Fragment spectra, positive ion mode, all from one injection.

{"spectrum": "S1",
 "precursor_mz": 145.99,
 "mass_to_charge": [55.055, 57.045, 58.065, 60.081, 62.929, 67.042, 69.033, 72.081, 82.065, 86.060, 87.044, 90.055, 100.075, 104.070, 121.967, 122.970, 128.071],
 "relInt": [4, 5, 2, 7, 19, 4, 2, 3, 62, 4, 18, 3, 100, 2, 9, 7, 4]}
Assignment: Reads as inorganic or metal-containing ion. This scan alone may not settle the call. (p = 0.78). It comes off at 673 s.

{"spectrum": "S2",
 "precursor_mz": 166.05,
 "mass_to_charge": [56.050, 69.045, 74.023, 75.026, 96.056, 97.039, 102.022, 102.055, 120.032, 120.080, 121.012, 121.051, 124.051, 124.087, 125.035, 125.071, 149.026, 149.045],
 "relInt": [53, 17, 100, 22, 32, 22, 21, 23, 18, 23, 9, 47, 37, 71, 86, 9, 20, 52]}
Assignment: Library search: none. No formula scored well. Fragments with one fitting formula: 125.035 C5H5N2O2+, 124.051 C5H6N3O+, 121.051 C5H5N4+, 102.055 C4H8NO2+, 97.039 C4H5N2O+, 96.056 C4H6N3+, 74.023 C2H4NO2+, 56.050 C3H6N+. It comes off at 673 s.

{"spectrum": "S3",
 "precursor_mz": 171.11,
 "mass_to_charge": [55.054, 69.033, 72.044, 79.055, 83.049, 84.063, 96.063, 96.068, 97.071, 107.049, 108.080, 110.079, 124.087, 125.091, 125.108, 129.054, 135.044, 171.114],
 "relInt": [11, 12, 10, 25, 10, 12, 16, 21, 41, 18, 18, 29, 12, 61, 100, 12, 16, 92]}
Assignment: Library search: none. No formula scored well. Fragments with one fitting formula: 124.087 C6H10N3+. It comes off at 674 s.

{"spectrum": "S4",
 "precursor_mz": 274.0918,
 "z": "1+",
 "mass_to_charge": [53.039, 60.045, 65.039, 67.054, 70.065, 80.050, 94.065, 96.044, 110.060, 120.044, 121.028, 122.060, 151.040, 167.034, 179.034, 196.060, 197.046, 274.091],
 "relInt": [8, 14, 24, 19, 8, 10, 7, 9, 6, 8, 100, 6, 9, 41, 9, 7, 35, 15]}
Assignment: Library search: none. No formula scored well. Fragments with one fitting formula: 122.060 C7H8NO+, 120.044 C7H6NO+, 110.060 C6H8NO+, 96.044 C5H6NO+, 94.065 C6H8N+, 80.050 C5H6N+, 70.065 C4H8N+, 67.054 C5H7+, 65.039 C5H5+, 60.045 C2H6NO+, 53.039 C4H5+. It comes off at 674 s.

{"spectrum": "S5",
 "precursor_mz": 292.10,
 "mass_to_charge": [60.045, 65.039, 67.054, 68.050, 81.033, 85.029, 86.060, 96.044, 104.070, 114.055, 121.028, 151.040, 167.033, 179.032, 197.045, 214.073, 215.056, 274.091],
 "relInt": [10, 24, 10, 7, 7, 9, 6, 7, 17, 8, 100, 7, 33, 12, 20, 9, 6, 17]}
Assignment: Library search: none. No formula scored well. Fragments with one fitting formula: 114.055 C5H8NO2+, 104.070 C4H10NO2+, 96.044 C5H6NO+, 86.060 C4H8NO+, 85.029 C4H5O2+, 68.050 C4H6N+, 67.054 C5H7+, 65.039 C5H5+, 60.045 C2H6NO+. It comes off at 674 s.

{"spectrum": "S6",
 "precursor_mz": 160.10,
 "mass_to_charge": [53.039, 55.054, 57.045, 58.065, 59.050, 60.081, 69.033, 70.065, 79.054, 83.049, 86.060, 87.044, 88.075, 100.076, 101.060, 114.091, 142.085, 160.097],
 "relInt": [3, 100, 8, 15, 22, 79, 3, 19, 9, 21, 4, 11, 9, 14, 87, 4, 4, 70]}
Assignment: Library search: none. No formula scored well. It comes off at 674 s.

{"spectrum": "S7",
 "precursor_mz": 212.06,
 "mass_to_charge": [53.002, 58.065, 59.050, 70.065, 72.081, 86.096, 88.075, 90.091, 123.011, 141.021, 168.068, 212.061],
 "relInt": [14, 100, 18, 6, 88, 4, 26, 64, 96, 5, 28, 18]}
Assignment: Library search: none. No formula scored well. Fragments with one fitting formula: 90.091 C4H12NO+, 88.075 C4H10NO+, 72.081 C4H10N+, 70.065 C4H8N+, 59.050 C3H7O+, 58.065 C3H8N+. It comes off at 674 s.

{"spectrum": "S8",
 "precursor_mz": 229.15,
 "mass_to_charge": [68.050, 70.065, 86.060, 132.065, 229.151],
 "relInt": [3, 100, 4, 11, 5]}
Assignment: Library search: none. No formula scored well. It comes off at 675 s.

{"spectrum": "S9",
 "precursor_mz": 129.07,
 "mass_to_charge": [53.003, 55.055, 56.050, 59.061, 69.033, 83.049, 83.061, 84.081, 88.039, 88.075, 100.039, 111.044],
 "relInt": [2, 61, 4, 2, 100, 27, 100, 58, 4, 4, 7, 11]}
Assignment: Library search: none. No formula scored well. It comes off at 675 s.

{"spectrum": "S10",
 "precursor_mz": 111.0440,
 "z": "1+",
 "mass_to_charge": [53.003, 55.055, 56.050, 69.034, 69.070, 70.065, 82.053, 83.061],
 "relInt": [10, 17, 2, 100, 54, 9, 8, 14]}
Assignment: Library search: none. No formula scored well. Fragments with one fitting formula: 69.034 C4H5O+, 55.055 C4H7+. It comes off at 675 s.

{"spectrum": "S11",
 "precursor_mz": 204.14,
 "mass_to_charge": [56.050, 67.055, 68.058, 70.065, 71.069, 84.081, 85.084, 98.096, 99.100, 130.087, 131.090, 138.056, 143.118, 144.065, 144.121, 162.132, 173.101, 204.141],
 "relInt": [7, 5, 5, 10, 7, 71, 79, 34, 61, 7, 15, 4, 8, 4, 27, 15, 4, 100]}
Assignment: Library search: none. No formula scored well. Fragments with one fitting formula: 98.096 C6H12N+, 84.081 C5H10N+, 70.065 C4H8N+, 67.055 C5H7+, 56.050 C3H6N+. Often a marker: 84.081 (lysine or pipecolate immonium); isomers are possible. It comes off at 675 s.

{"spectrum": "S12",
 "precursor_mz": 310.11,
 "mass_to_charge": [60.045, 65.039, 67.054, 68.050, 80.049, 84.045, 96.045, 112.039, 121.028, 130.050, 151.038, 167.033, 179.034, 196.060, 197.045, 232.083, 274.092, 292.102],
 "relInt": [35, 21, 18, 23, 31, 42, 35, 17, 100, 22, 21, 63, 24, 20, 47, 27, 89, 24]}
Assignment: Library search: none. No formula scored well. Fragments with one fitting formula: 130.050 C5H8NO3+, 96.045 C5H6NO+, 84.045 C4H6NO+, 80.049 C5H6N+, 68.050 C4H6N+, 67.054 C5H7+, 65.039 C5H5+, 60.045 C2H6NO+. Often a marker: 84.045 (glutamate or glutamine fragment); isomers are possible. It comes off at 676 s.

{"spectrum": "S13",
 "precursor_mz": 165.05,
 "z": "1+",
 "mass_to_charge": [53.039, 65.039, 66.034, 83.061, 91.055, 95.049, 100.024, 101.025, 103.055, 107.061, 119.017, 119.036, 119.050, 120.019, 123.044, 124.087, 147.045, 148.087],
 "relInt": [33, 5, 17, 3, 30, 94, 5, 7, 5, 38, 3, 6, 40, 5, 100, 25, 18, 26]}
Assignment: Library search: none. No formula scored well. Fragments with one fitting formula: 107.061 C6H7N2+, 103.055 C8H7+, 91.055 C7H7+, 66.034 C4H4N+, 65.039 C5H5+, 53.039 C4H5+. Often a marker: 91.055 (benzyl or tropylium); isomers are possible. It comes off at 676 s.

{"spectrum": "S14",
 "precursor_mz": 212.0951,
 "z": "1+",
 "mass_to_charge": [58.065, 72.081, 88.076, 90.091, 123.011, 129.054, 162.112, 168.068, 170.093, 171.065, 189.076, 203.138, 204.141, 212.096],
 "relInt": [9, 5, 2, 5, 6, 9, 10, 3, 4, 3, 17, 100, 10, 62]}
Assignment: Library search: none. No formula scored well. Fragments with one fitting formula: 72.081 C4H10N+, 58.065 C3H8N+. It comes off at 676 s.

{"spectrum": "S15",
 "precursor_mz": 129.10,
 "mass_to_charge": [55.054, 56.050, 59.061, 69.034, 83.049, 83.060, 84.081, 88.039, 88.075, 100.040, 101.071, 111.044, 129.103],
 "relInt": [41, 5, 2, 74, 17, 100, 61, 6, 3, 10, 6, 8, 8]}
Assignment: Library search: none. No formula scored well. Fragments with one fitting formula: 83.060 C4H7N2+. It comes off at 676 s.

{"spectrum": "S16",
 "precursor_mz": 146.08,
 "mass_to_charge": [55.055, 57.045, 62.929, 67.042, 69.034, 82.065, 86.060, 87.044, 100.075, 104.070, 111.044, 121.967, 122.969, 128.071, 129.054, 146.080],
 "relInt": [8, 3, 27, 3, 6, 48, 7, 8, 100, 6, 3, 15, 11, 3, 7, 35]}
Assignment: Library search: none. No formula scored well. Fragments with one fitting formula: 129.054 C6H9O3+, 100.075 C5H10NO+, 87.044 C4H7O2+, 86.060 C4H8NO+, 82.065 C5H8N+, 69.034 C4H5O+, 55.055 C4H7+. It comes off at 677 s.

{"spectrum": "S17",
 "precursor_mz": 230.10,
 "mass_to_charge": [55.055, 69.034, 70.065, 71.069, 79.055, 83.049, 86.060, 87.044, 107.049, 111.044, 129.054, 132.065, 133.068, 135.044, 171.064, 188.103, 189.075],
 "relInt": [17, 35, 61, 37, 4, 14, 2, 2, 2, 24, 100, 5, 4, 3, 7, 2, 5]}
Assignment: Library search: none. No formula scored well. Fragments with one fitting formula: 129.054 C6H9O3+, 70.065 C4H8N+, 55.055 C4H7+. Often a marker: 70.065 (proline immonium); isomers are possible. It comes off at 677 s.

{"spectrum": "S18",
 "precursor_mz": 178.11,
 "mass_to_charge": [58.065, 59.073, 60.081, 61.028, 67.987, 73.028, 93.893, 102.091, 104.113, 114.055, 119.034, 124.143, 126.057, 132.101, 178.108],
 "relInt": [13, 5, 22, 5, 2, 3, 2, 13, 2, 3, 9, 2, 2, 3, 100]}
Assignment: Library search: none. No formula scored well. Fragments with one fitting formula: 60.081 C3H10N+, 58.065 C3H8N+. It comes off at 677 s.

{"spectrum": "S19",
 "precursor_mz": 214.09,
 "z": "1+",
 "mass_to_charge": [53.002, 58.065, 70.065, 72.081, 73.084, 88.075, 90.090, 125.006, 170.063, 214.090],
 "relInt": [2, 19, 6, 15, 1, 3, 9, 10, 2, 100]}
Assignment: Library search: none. No formula scored well. Fragments with one fitting formula: 88.075 C4H10NO+, 72.081 C4H10N+, 70.065 C4H8N+, 58.065 C3H8N+. Often a marker: 70.065 (proline immonium); isomers are possible. It comes off at 678 s.

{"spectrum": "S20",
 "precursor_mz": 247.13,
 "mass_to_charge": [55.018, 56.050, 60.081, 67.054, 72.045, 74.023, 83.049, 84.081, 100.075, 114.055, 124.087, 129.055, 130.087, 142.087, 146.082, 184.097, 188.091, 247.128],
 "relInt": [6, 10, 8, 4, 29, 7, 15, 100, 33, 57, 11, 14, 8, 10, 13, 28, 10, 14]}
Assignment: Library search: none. No formula scored well. Fragments with one fitting formula: 142.087 C7H12NO2+, 130.087 C6H12NO2+, 129.055 C6H9O3+, 124.087 C6H10N3+, 114.055 C5H8NO2+, 100.075 C5H10NO+, 84.081 C5H10N+, 83.049 C5H7O+, 74.023 C2H4NO2+, 72.045 C3H6NO+, 60.081 C3H10N+, 56.050 C3H6N+, 55.018 C3H3O+. Often a marker: 84.081 (lysine or pipecolate immonium); isomers are possible. It comes off at 680 s.

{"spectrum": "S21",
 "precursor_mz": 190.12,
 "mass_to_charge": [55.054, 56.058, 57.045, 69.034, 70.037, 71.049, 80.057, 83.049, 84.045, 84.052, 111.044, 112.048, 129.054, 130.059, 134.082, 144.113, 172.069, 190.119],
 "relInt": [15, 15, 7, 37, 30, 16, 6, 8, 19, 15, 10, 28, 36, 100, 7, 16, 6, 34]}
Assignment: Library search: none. No formula scored well. Fragments with one fitting formula: 144.113 C6H14N3O+, 134.082 C5H12NO3+, 129.054 C6H9O3+, 84.045 C4H6NO+, 83.049 C5H7O+, 71.049 C4H7O+, 69.034 C4H5O+, 57.045 C2H5N2+, 55.054 C4H7+. Often a marker: 84.045 (glutamate or glutamine fragment); isomers are possible. It comes off at 680 s.

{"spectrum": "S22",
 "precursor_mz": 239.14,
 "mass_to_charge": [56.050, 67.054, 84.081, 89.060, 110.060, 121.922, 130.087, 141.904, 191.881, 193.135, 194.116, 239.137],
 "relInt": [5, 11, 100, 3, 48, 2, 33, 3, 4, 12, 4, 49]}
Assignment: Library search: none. No formula scored well. Fragments with one fitting formula: 110.060 C6H8NO+, 84.081 C5H10N+, 67.054 C5H7+, 56.050 C3H6N+. Often a marker: 84.081 (lysine or pipecolate immonium); isomers are possible. It comes off at 680 s.

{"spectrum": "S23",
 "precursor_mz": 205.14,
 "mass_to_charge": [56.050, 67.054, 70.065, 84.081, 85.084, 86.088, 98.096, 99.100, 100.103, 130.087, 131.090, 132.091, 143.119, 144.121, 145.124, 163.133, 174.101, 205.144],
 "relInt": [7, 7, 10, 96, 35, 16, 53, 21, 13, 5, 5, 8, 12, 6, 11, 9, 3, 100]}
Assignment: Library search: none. No formula scored well. It comes off at 681 s.

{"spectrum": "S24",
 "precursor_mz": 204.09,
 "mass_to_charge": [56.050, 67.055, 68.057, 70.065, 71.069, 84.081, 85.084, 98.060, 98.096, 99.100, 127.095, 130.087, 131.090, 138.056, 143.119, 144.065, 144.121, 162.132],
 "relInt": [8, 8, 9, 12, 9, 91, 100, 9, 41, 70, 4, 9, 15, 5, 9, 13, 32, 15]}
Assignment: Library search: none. No formula scored well. Fragments with one fitting formula: 98.096 C6H12N+, 98.060 C5H8NO+, 84.081 C5H10N+, 70.065 C4H8N+, 67.055 C5H7+, 56.050 C3H6N+. Often a marker: 84.081 (lysine or pipecolate immonium); isomers are possible. It comes off at 682 s.

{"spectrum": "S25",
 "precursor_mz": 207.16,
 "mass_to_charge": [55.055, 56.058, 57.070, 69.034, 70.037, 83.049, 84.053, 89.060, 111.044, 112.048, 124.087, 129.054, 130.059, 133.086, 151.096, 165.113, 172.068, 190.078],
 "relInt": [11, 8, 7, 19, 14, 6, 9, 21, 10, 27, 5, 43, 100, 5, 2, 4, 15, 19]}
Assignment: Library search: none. No formula scored well. Fragments with one fitting formula: 124.087 C6H10N3+, 89.060 C4H9O2+, 57.070 C4H9+. Often a marker: 89.060 (polyethylene glycol unit); isomers are possible. It comes off at 682 s.

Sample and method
Species: Homo sapiens
Mass spectrometer: Q Exactive
Study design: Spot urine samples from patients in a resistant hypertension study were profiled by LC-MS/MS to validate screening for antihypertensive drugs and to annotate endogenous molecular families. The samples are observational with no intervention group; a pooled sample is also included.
Material: urine
Method: pHILIC, Q Exactive, positive mode MS/MS
Smoking: NonSmoker
Clinical group: resistant hypertension patients
Extract: chloroform/methanol/water (1:3:1)
Project: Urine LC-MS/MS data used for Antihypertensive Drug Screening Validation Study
